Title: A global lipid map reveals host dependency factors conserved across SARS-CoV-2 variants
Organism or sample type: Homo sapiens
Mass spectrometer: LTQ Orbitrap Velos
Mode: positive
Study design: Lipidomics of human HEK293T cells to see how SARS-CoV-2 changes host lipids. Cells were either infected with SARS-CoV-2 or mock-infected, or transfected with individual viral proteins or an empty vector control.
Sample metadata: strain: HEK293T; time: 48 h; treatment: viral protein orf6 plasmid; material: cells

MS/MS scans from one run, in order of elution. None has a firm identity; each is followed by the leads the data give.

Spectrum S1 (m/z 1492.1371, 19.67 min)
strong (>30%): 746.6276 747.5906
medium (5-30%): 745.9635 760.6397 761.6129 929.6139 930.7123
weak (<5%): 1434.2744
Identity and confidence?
Ion formula probably C82H161N2O16P2+. This ion alone may not settle the call. Much of the strong signal is not assigned to this ion.

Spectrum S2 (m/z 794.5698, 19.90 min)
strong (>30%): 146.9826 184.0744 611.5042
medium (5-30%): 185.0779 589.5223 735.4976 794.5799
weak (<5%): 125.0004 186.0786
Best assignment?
Ion formula probably C43H82NNaO8P+. Class: Glycerophospholipids.
Peaks: 146.9826: C2H5NaO4P+; 589.5223: C38H69O4+; 735.4976: C40H73NaO8P+ loss of C3H9N; 794.5799: precursor

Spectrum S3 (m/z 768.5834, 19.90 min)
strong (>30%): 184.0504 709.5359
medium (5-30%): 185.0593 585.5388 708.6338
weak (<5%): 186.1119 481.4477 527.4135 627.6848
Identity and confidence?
Ion formula probably C44H81NO7P+. The selected precursor is its M+2 isotope peak.

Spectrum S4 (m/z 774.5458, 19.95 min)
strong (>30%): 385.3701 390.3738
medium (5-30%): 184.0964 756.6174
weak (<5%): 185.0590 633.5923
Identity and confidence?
Ion formula probably C45H77NO7P+. A better scan would help confirm this.
Peaks: 385.3701: C24H49O3+; 390.3738: C26H48NO+

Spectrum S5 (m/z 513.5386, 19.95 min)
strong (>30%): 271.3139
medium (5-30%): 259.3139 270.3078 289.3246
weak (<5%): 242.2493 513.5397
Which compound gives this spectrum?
Likely inorganic or metal-containing ion. A better scan would help confirm this.

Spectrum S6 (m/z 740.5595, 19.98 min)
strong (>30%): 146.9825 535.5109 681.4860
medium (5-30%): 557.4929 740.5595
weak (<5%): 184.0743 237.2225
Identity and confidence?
A weak lead: PC O-32:1, C40H80NO7P, [M+Na]+.
Peaks: 146.9825: C2H5NaO4P+; 535.5109: C35H67O3+; 557.4929: C35H66NaO3+ loss of C5H14NO4P; 681.4860: C37H71NaO7P+ loss of C3H9N; 740.5595: precursor

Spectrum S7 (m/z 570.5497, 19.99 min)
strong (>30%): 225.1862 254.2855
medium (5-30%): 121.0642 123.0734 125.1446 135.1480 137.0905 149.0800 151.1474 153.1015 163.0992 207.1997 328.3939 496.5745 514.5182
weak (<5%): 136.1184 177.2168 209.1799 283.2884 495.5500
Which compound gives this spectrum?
Tentative formulas, best first: C35H72NO4+, score 0.11. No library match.

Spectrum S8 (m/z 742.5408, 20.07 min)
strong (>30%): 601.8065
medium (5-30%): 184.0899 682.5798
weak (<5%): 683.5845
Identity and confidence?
Ion formula probably C41H77NO8P+. Much of the strong signal is not assigned to this ion.

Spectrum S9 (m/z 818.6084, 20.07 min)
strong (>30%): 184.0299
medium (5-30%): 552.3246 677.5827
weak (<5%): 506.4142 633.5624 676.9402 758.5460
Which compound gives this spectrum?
Ion formula probably C48H85NO7P+. A better scan would help confirm this.
Peaks: 184.0299: C8H9O3P+•; 552.3246: C30H49O7P+•

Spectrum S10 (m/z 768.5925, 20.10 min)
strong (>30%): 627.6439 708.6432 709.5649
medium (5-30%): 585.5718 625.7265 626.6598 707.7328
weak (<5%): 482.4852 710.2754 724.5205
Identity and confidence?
Ion formula probably C44H83NO7P+. A better scan would help confirm this. Much of the strong signal is not assigned to this ion.

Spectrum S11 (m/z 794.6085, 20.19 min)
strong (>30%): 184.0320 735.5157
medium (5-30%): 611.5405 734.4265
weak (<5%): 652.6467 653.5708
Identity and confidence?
Ion formula probably C46H85NO7P+.

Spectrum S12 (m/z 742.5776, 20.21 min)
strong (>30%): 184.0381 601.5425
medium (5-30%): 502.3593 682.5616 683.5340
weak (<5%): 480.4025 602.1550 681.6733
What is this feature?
Ion formula probably C42H81NO7P+. A better scan would help confirm this.

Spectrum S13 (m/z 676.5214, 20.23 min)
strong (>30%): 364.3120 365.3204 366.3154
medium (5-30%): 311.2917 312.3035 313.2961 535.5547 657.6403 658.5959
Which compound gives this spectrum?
A weak lead: PE 32:0, C37H74NO8P, [M+H-H2O]+. The selected precursor is its M+2 isotope peak.

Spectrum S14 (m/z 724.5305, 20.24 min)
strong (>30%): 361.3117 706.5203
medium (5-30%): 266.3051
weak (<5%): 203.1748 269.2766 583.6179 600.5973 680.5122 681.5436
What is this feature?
The ion is C41H75NO7P+. Class: Glycerophospholipids. A better scan would help confirm this.
Peaks: 361.3117: C24H41O2+; 706.5203: C41H73NO6P+ loss of H2O

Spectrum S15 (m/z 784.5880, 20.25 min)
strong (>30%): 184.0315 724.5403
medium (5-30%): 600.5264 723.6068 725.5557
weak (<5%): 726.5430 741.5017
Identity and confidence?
C44H83NO8P+; most likely C44H82NO8P as [M+H]+. No structure assigned. Class: Glycerophospholipids.
